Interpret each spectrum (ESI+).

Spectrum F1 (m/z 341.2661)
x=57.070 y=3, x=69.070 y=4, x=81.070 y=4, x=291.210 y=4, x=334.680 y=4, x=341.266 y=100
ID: Tentatively Triethylene Glycol Monododecyl Ether, CCCCCCCCCCCCOCCOCCOCCO or a related isomer (C18H38O4, [M+Na]+). Another ion of the same compound would help confirm this. Estimated probability 0.62. Eluted at 420 s.
Annotated peaks: 341.266: C18H38NaO4+ (precursor) | 81.070: C6H9+ | 69.070: C5H9+ | 57.070: C4H9+

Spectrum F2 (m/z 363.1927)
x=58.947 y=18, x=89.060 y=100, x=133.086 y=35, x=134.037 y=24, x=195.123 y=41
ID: Low-mass fragments fit 133.086 C6H13O3+, 89.060 C4H9O2+. Formula: undetermined. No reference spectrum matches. Eluted at 419 s.

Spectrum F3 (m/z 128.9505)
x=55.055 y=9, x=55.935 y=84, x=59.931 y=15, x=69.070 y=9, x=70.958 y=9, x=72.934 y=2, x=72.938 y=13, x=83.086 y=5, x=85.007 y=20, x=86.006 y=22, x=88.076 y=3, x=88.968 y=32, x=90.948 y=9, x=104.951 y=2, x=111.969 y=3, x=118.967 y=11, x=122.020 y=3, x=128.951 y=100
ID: Reads as inorganic or metal-containing ion. Estimated probability 0.80. Eluted at 421 s.

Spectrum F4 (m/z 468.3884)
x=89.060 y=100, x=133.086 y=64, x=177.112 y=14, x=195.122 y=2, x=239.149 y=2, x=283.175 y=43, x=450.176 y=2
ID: Likely formula C24H50O7 ([M+NH4]+, ion C24H54NO7+). Estimated probability 0.90. Eluted at 418 s.
Chance of each structure for C24H50O7 [M+NH4]+: Hexaethylene glycol monododecyl ether, CCCCCCCCCCCCOCCOCCOCCOCCOCCOCCO (15%) | CCCCCCCCCCC(C)OCCOCCOCCOCCOCCOCCO (in silico) (5%) | CCCCCCCC(CCCC)OCCOCCOCCOCCOCCOCCO (4%) | other (76%)
Annotated peaks: 283.175: C12H27O7+ (loss of C12H27N)

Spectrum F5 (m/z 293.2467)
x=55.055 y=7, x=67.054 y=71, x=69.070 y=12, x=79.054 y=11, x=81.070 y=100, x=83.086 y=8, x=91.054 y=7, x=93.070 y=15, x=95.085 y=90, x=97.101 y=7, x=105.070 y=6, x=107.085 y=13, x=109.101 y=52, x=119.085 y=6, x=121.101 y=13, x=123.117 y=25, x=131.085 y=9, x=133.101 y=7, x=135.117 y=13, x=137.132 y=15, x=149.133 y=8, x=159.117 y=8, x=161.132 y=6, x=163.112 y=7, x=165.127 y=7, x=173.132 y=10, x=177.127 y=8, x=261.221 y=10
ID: Tentatively the lipid FA 18:3 methyl ester (C19H32O2, [M+H]+). Estimated probability 0.59. Eluted at 421 s.
Annotated peaks: 261.221: C18H29O+ (loss of CH4O) | 177.127: C12H17O+ (loss of C7H16O) | 165.127: C11H17O+ (loss of C8H16O) | 163.112: C11H15O+ (loss of C8H18O) | 161.132: C12H17+ (loss of C7H16O2) | 159.117: C12H15+ (loss of C7H18O2) | 149.133: C11H17+ (loss of C8H16O2) | 137.132: C10H17+ (loss of C9H16O2) | 135.117: C10H15+ (loss of C9H18O2) | 133.101: C10H13+ (loss of C9H20O2) | 131.085: C10H11+ (loss of C9H22O2) | 123.117: C9H15+ (loss of C10H18O2) | 121.101: C9H13+ (loss of C10H20O2) | 119.085: C9H11+ (loss of C10H22O2) | 109.101: C8H13+ (loss of C11H20O2) | 107.085: C8H11+ (loss of C11H22O2) | 105.070: C8H9+ (loss of C11H24O2) | 97.101: C7H13+ (loss of C12H20O2) | 95.085: C7H11+ (loss of C12H22O2) | 93.070: C7H9+ | 91.054: C7H7+ | 83.086: C6H11+ | 81.070: C6H9+ | 79.054: C6H7+ | 69.070: C5H9+ | 67.054: C5H7+ | 55.055: C4H7+

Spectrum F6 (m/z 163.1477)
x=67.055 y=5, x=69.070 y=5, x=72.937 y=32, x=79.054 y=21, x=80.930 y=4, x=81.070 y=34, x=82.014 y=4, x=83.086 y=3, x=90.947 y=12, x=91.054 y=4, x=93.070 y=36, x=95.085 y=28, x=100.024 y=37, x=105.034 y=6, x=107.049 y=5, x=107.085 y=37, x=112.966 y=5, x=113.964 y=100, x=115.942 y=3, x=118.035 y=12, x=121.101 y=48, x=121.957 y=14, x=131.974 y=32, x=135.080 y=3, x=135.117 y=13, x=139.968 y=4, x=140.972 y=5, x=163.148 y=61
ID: Tentative composition C12H19+. Eluted at 422 s.

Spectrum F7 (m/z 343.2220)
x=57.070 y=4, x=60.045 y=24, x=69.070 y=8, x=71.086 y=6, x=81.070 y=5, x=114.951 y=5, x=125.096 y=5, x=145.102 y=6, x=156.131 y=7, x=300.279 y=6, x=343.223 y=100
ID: Tentative composition C17H31N2O5+. Estimated probability 0.75. Eluted at 432 s.
Chance of each structure for C17H30N2O5 [M+H]+: CCCCCCCCCC(=O)NC(CO)C(=O)NCC(=O)C1CO1 (11%) | other (89%)
Annotated peaks: 343.223: C17H31N2O5+ (precursor) | 145.102: C11H13+ (loss of C6H18N2O5) | 125.096: C8H13O+ | 81.070: C6H9+ | 71.086: C5H11+ | 69.070: C5H9+ | 60.045: C2H6NO+ | 57.070: C4H9+

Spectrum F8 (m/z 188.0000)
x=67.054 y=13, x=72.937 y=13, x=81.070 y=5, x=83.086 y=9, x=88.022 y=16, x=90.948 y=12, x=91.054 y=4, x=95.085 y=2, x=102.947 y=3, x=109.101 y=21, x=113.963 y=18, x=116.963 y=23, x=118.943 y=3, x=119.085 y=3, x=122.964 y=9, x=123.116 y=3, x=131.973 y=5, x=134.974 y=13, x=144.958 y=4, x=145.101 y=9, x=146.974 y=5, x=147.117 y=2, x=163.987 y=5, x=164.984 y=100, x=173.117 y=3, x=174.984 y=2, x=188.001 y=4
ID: Reads as inorganic or metal-containing ion. Estimated probability 0.80. Eluted at 429 s.

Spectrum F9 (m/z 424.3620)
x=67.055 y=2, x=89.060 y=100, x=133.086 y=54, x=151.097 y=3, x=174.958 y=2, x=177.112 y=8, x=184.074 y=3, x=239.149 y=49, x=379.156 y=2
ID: [M+NH4]+ of C22H46O6; probably Laureth-5, CCCCCCCCCCCCOCCOCCOCCOCCOCCO or a near isomer. Estimated probability 0.77. Eluted at 418 s.
Chance of each structure for C22H46O6 [M+NH4]+: Laureth-5, CCCCCCCCCCCCOCCOCCOCCOCCOCCO (48%) | CCCCCCCCCCC(C)OCCOCCOCCOCCOCCO (17%) | CCCCCCCCCC(CC)OCCOCCOCCOCCOCCO (9%) | CCCCCCCC(CCCC)OCCOCCOCCOCCOCCO (4%) | other (22%)
Annotated peaks: 239.149: C10H23O6+ (loss of C12H27N)

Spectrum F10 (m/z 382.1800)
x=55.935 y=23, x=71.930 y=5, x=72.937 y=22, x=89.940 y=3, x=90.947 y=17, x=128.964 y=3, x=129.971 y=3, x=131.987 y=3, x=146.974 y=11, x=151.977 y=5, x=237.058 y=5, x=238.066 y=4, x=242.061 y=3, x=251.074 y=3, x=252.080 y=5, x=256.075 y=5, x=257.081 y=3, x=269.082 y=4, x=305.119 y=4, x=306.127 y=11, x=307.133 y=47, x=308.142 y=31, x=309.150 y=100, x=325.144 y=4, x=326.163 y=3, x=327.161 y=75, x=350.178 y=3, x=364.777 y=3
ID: Reads as iron adduct ion (FeC16H37NO3Cl+). Estimated probability 0.69. Eluted at 423 s.

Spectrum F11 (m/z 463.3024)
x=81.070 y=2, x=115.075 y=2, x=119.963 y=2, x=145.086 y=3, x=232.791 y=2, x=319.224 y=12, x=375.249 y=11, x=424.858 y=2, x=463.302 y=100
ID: Tentative composition C25H44NaO6+. Eluted at 424 s.
Annotated peaks: 463.302: C25H44NaO6+ (precursor) | 375.249: C21H36NaO4+ (loss of C4H8O2) | 319.224: C18H32NaO3+ (loss of C7H12O3) | 145.086: C7H13O3+ | 115.075: C6H11O2+ | 81.070: C6H9+

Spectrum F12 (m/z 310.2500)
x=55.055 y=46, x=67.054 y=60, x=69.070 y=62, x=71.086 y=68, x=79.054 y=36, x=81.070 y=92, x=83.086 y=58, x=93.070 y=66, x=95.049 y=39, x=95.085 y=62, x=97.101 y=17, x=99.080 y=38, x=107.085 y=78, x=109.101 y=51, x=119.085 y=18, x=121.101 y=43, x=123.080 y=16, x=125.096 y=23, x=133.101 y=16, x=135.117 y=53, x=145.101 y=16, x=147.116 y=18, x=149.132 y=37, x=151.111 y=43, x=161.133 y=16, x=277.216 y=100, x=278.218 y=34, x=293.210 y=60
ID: Low-mass fragments fit 161.133 C12H17+, 149.132 C11H17+, 147.116 C11H15+, 145.101 C11H13+, 135.117 C10H15+, 133.101 C10H13+, 125.096 C8H13O+, 123.080 C8H11O+, 121.101 C9H13+, 119.085 C9H11+, 109.101 C8H13+, 107.085 C8H11+, 99.080 C6H11O+, 97.101 C7H13+, 95.085 C7H11+, 95.049 C6H7O+, 93.070 C7H9+, 83.086 C6H11+, 81.070 C6H9+, 79.054 C6H7+, 71.086 C5H11+, 69.070 C5H9+, 67.054 C5H7+, 55.055 C4H7+. Formula: undetermined. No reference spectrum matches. Eluted at 417 s.

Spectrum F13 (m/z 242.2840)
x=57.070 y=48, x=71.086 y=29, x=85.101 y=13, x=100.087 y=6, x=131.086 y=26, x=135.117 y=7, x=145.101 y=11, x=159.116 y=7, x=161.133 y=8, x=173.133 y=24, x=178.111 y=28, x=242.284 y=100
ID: Ion formula C16H36N+; adduct and structure open. Eluted at 430 s.

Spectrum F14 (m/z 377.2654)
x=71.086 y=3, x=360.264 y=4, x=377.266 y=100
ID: Likely the lipid MG 18:2 (C21H38O4, [M+Na]+). Another ion of the same compound would help confirm this. Estimated probability 0.73. Eluted at 428 s.
Annotated peaks: 377.266: C21H38NaO4+ (precursor) | 71.086: C5H11+

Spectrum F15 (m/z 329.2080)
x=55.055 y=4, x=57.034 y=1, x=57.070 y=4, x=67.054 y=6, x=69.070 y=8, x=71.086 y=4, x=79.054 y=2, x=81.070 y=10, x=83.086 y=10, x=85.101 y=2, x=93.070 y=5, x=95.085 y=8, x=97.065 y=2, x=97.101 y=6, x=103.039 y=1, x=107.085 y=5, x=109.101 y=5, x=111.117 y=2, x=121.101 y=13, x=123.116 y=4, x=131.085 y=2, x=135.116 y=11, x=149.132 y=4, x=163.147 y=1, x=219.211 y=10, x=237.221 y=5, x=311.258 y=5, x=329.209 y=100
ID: Tentative composition C19H30NaO3+. Another ion of the same compound would help confirm this. Estimated probability 0.85. Eluted at 426 s.
Annotated peaks: 329.209: C19H30NaO3+ (precursor) | 237.221: C16H29O+ (loss of C3HNaO2) | 219.211: C16H27+ (loss of C3H3NaO3) | 163.147: C12H19+ (loss of C7H11NaO3) | 149.132: C11H17+ (loss of C8H13NaO3) | 135.116: C10H15+ (loss of C9H15NaO3) | 131.085: C10H11+ (loss of C9H19NaO3) | 123.116: C9H15+ | 121.101: C9H13+ | 111.117: C8H15+ | 109.101: C8H13+ | 107.085: C8H11+ | 103.039: C4H7O3+ | 97.101: C7H13+ | 97.065: C6H9O+ | 95.085: C7H11+ | 93.070: C7H9+ | 85.101: C6H13+ | 83.086: C6H11+ | 81.070: C6H9+ | 79.054: C6H7+ | 71.086: C5H11+ | 69.070: C5H9+ | 67.054: C5H7+ | 57.070: C4H9+ | 57.034: C3H5O+ | 55.055: C4H7+

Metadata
Species: Mus musculus
Acquired on: Q Exactive
Run details: material: adrenal gland; method: C18 reverse phase, positive ESI, Q Exactive; sex: female; extract: methanol-water (1:1)
Study: ABX 3D Mouse Plates 17-21
MassIVE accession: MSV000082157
